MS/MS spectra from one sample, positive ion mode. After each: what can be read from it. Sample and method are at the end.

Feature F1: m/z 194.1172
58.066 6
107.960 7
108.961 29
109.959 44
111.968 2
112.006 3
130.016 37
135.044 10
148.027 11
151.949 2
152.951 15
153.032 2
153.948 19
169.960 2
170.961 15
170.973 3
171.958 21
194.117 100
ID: Fragment formulas: 135.044 C8H7O2+, 58.066 C3H8N+. Tentative composition C11H16NO2+. Much of the strong signal is not assigned to this ion. Retention 0.8 min.

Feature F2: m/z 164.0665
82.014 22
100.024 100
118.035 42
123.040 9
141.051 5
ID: Reads as magnesium adduct ion (MgC6H10N3O+). Retention 0.8 min.

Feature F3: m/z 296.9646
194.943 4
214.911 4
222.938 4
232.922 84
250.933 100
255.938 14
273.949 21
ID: Likely inorganic or metal-containing ion. Retention 0.8 min.

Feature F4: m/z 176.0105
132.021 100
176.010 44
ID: Formula candidates: C6H7ClNO3+ 0.26. Neutral losses: CO2 to 132.021. Retention 0.9 min.

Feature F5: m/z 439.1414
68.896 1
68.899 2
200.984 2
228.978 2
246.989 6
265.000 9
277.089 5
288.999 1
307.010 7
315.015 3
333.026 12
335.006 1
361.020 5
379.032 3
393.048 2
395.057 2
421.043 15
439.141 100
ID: The ion is C15H28NaO13+. Another ion of the same compound would help confirm this. Retention 1.0 min.

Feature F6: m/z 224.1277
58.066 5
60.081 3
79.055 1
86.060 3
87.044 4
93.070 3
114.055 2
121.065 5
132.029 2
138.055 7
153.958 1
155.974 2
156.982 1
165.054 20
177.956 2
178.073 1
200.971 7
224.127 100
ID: Peaks explained: 165.054 C9H9O3+, 138.055 C7H8NO2+, 58.066 C3H8N+. Tentative composition C12H18NO3+. Retention 1.0 min.

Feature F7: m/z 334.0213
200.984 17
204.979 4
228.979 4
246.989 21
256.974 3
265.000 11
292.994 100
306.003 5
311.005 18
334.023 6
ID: Fragments: 292.994 C8H12ClNaO6P+, 265.000 C7H12ClNaO5P+, 246.989 C7H10ClNaO4P+. Tentative composition C10H15ClNNaO6P+. Retention 1.1 min.

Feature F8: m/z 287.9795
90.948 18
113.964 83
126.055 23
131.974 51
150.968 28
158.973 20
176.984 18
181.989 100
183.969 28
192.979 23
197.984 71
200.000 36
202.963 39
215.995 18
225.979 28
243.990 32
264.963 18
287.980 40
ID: Likely inorganic or metal-containing ion. Retention 1.1 min.

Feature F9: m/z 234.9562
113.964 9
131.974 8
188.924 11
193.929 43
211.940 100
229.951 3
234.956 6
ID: Likely inorganic or metal-containing ion. Retention 1.1 min.

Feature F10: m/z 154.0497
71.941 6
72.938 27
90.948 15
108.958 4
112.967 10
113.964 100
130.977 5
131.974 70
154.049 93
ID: Likely inorganic or metal-containing ion. Retention 1.4 min.

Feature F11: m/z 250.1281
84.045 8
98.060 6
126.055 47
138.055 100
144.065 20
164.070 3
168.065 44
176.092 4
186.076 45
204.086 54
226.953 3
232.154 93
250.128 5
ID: Assigned ions: 204.086 C8H14NO5+, 186.076 C8H12NO4+, 138.055 C7H8NO2+, 126.055 C6H8NO2+. Tentatively CCOC1OC(CO)C(O)C(O)C1NC(C)=O (C10H19NO6, [M+H]+). Retention 1.4 min.
Candidates for C10H19NO6 [M+H]+, with the chance of each: CCOC1OC(CO)C(O)C(O)C1NC(C)=O: 0.57; not listed: 0.43

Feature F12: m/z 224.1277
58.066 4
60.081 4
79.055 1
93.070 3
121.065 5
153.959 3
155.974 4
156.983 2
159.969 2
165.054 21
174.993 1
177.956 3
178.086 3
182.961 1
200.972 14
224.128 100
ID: Main product ions: 165.054 C9H9O3+, 121.065 C8H9O+, 60.081 C3H10N+, 58.066 C3H8N+. Tentative composition C12H18NO3+. Retention 1.7 min.

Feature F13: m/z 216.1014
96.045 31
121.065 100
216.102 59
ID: Assigned ions: 121.065 C8H9O+, 96.045 C5H6NO+. C13H14NO2+; most likely C13H13NO2 as [M+H]+. No structure assigned. Retention 1.9 min.

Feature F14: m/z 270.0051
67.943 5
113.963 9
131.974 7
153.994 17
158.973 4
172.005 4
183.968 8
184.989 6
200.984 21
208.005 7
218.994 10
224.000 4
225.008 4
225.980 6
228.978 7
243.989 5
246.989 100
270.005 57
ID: Reads as iron adduct ion (FeC9H12NO5+). Retention 2.8 min.

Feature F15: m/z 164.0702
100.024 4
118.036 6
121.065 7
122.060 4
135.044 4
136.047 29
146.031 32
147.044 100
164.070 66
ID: Tentative composition C9H10NO2+. The call may need more than this one scan. Retention 2.8 min.

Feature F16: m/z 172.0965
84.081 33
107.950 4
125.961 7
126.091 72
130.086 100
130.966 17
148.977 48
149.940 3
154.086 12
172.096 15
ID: Peaks explained: 130.086 C6H12NO2+, 126.091 C7H12NO+. C8H14NO3+; most likely C8H13NO3 as [M+H]+. No structure assigned. Retention 4.1 min.

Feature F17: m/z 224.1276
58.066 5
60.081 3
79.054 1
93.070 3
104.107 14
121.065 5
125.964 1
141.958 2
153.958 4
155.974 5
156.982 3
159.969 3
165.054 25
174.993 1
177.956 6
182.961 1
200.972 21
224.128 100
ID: Assigned ions: 165.054 C9H9O3+, 121.065 C8H9O+, 104.107 C5H14NO+, 93.070 C7H9+, 60.081 C3H10N+, 58.066 C3H8N+. Tentative composition C12H18NO3+. Retention 4.6 min.

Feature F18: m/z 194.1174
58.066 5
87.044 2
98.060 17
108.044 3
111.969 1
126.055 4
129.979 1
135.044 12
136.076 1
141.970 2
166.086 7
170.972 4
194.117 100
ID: Fragment formulas: 166.086 C9H12NO2+, 135.044 C8H7O2+, 98.060 C5H8NO+, 58.066 C3H8N+. Tentative composition C11H16NO2+. Retention 4.6 min.

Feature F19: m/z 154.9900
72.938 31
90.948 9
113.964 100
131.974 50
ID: Likely inorganic or metal-containing ion. Retention 5.3 min.

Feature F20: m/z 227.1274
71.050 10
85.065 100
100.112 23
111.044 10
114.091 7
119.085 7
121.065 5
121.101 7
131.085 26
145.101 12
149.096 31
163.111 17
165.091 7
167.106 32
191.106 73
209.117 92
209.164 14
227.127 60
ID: Peaks explained: 209.117 C12H17O3+, 191.106 C12H15O2+, 167.106 C10H15O2+, 149.096 C10H13O+, 131.085 C10H11+, 85.065 C5H9O+. [M+H]+ of C12H18O4; probably 12-hydroxyjasmonic acid, O=C(O)CC1CCC(=O)C1CC=CCCO or a near isomer. Retention 5.9 min.
Candidates for C12H18O4 [M+H]+, with the chance of each: 12-hydroxyjasmonic acid, O=C(O)CC1CCC(=O)C1CC=CCCO: 0.46; 4'-hydroxyjasmonic acid, CC(O)C=CCC1C(=O)CCC1CC(=O)O: 0.03; not listed: 0.51

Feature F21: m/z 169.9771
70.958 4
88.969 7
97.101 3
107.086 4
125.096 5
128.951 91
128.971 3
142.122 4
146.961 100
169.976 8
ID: Likely inorganic or metal-containing ion. Retention 6.0 min.

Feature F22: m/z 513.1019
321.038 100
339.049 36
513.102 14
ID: Tentative composition C25H21O12+. Retention 6.3 min.

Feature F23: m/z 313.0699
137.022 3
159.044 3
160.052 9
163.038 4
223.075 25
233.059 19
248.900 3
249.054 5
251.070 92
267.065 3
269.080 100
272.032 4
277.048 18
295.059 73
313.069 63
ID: Tentatively O=C(O)c1cc(-c2ccc(O)c(O)c2)c2cc(O)c(O)cc2c1 or a related isomer (C17H12O6, [M+H]+). Retention 6.3 min.
Candidates for C17H12O6 [M+H]+, with the chance of each: O=C(O)c1cc(-c2ccc(O)c(O)c2)c2cc(O)c(O)cc2c1: 0.25; O=C(O)c1ccc2c(-c3ccc(O)c(O)c3)cc(O)c(O)c2c1: 0.04; not listed: 0.71

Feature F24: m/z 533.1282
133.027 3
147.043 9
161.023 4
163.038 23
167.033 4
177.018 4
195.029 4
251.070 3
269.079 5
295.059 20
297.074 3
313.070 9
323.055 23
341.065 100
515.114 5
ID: Assigned ions: 341.065 C18H13O7+, 323.055 C18H11O6+, 313.070 C17H13O6+, 295.059 C17H11O5+, 163.038 C9H7O3+, 147.043 C9H7O2+. C25H25O13+; most likely C25H24O13 as [M+H]+. No structure assigned. Retention 6.4 min.

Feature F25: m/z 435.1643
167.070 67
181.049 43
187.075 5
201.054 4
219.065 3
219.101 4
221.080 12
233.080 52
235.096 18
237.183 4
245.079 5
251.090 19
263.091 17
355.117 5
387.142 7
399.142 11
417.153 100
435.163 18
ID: Fragment formulas: 417.153 C22H25O8+, 167.070 C9H11O3+. Tentatively Ciwujiatone, COc1cc(C(=O)C2COC(c3cc(OC)c(O)c(OC)c3)C2CO)cc(OC)c1O or a related isomer (C22H26O9, [M+H]+). Retention 6.7 min.
Candidates for C22H26O9 [M+H]+, with the chance of each: Ciwujiatone, COc1cc(C(=O)C2COC(c3cc(OC)c(O)c(OC)c3)C2CO)cc(OC)c1O: 0.26; COc1cc(C2OCC3C2COC3(O)c2cc(OC)c(O)c(OC)c2)cc(OC)c1O (in silico): 0.03; not listed: 0.71

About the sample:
Organism: Solanum
Instrument: Q Exactive Plus
Preparation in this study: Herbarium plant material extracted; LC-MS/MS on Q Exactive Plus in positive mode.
Material: herbarium plant specimen
Method: positive mode, Q Exactive Plus
Study: RFA Herbarium Solanum samples 2018
Accession: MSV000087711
